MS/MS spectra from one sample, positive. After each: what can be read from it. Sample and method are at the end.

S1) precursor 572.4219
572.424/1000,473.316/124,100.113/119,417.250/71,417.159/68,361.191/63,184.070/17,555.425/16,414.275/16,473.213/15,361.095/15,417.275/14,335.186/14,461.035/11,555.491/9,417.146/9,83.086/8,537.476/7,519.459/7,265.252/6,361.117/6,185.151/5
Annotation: Small ions: 100.113 C6H14N+, 83.086 C6H11+. Elutes at 276 s.

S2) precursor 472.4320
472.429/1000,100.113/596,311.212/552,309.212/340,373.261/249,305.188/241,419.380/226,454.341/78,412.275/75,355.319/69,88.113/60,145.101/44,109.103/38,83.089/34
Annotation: Small ions: 100.113 C6H14N+, 88.113 C5H14N+. Elutes at 160 s.

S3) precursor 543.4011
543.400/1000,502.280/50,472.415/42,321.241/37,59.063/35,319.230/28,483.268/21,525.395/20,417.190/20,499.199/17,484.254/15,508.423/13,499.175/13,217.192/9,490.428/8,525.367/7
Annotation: Best ion formula, uncertain: C32H56NaO5+. Another ion of the same compound would help confirm this. Elutes at 135 s.

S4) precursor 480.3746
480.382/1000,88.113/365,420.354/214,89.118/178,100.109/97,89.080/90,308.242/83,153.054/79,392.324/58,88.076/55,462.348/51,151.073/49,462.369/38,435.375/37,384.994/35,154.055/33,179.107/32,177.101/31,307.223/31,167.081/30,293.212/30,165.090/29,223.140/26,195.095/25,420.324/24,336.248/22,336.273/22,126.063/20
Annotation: Precursor loses C2H4O2 to 420.354. Small ions: 88.113 C5H14N+, 88.076 C4H10NO+. Elutes at 247 s.

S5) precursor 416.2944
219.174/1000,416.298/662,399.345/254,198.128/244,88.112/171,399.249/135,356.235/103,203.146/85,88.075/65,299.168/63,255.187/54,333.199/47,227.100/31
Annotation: [M+H]+ of C29H37NO; best candidate, uncertain: 2,6-ditert-butyl-4-[(dibenzylamino)methyl]phenol, CC(C)(C)c1cc(CN(Cc2ccccc2)Cc2ccccc2)cc(C(C)(C)C)c1O. Estimated probability 0.63. Elutes at 268 s.
Candidates for C29H37NO [M+H]+, with the chance of each: 2,6-ditert-butyl-4-[(dibenzylamino)methyl]phenol, CC(C)(C)c1cc(CN(Cc2ccccc2)Cc2ccccc2)cc(C(C)(C)C)c1O, p=0.63 | 2,6-di(butan-2-yl)-4-[(dibenzylamino)methyl]phenol, CCC(C)c1cc(CN(Cc2ccccc2)Cc2ccccc2)cc(C(C)CC)c1O, p=0.05 | 2,4-ditert-butyl-6-[(dibenzylamino)methyl]phenol, CC(C)(C)c1cc(CN(Cc2ccccc2)Cc2ccccc2)c(O)c(C(C)(C)C)c1, p=0.04 | not listed, p=0.28

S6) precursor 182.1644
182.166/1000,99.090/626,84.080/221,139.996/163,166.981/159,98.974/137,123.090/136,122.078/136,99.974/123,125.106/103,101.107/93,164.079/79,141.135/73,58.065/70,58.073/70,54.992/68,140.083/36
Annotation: Precursor loses C3H9N to 123.090. Small ions: 101.107 C5H13N2+, 84.080 C5H10N+, 58.065 C3H8N+. Commonly read as 84.080 (lysine or pipecolate immonium), though other structures fit. Elutes at 170 s.

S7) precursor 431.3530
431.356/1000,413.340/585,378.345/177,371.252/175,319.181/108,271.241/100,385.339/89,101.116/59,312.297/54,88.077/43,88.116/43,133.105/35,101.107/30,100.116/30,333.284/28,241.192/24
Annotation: Best ion formula, uncertain: C28H47O3+. Possibly formed in the source. Estimated probability 0.70. Elutes at 140 s.

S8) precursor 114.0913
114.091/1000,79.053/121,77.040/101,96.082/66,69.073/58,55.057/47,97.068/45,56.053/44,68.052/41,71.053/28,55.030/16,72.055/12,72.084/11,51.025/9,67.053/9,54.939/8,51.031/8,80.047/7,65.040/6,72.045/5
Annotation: Ion formula C6H12NO+; adduct and structure open. Elutes at 212 s.

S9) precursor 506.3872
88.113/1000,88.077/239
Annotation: Tentative formulas, best first: C27H56NO5S+ (score 0.36, explains 75%); C30H52NO5+ (score 0.09, explains 75%). Small ions: 88.113 C5H14N+, 88.077 C4H10NO+. Elutes at 289 s.

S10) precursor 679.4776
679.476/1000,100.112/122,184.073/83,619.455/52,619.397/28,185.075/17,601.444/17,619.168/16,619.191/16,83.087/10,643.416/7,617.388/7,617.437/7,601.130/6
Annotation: Precursor loses C2H4O2 to 619.455. Small ions: 100.112 C6H14N+. Elutes at 198 s.

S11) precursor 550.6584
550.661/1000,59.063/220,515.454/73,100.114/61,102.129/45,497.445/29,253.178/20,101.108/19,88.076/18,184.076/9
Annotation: Small ions: 101.108 C5H13N2+, 88.076 C4H10NO+. Elutes at 322 s.

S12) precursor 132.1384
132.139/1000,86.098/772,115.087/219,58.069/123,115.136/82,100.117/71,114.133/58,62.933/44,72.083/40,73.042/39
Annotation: Tentative formulas, best first: C7H18NO+ (score 0.16, explains 34%). Precursor loses C2H6O to 86.098. Small ions: 86.098 C5H12N+. Commonly read as 86.098 (leucine or isoleucine immonium), though other structures fit. Elutes at 298 s.

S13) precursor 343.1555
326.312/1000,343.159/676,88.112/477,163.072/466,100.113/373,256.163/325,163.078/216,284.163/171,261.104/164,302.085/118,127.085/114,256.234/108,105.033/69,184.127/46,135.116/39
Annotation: Small ions: 100.113 C6H14N+, 88.112 C5H14N+. Elutes at 240 s.

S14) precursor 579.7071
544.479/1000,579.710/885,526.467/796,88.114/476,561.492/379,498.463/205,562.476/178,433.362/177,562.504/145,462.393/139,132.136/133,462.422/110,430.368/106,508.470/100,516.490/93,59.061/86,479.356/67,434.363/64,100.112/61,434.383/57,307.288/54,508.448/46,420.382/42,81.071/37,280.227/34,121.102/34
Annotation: Small ions: 100.112 C6H14N+, 59.061 C2H7N2+. Elutes at 322 s.

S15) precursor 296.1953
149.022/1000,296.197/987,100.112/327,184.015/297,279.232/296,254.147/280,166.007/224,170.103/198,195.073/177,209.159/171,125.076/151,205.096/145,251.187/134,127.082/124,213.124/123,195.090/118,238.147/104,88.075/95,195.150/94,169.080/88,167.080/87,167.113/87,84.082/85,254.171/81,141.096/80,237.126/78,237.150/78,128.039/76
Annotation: Small ions: 100.112 C6H14N+, 88.075 C4H10NO+, 84.082 C5H10N+. Elutes at 204 s.

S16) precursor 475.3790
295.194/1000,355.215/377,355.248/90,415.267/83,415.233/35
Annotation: Best ion formula, uncertain: C28H52NaO4+. Another ion of the same compound would help confirm this. Much of the strong signal is not assigned to this ion. Elutes at 135 s.

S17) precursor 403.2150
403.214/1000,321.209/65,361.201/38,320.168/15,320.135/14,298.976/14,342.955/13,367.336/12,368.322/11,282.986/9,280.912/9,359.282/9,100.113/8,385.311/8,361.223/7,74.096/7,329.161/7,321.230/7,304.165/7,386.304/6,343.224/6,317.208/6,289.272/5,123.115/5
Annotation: Small ions: 100.113 C6H14N+, 74.096 C4H12N+. Elutes at 148 s.

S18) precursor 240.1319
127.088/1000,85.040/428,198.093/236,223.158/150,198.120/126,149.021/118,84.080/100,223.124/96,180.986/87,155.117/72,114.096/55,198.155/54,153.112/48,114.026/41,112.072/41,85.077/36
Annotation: Small ions: 127.088 C6H11N2O+, 85.040 C3H5N2O+, 84.080 C5H10N+. Elutes at 301 s.

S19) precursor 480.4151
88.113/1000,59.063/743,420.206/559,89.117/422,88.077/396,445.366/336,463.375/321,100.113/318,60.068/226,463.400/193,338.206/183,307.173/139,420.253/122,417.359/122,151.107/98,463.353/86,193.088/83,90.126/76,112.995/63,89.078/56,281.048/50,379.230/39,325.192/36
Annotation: Small ions: 100.113 C6H14N+, 88.113 C5H14N+, 88.077 C4H10NO+. Elutes at 202 s.

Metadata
Organism or sample type: Homo sapiens
Clinical group: healthy control
Method: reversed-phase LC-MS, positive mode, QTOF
Material: plasma
Treatment: rest
Project: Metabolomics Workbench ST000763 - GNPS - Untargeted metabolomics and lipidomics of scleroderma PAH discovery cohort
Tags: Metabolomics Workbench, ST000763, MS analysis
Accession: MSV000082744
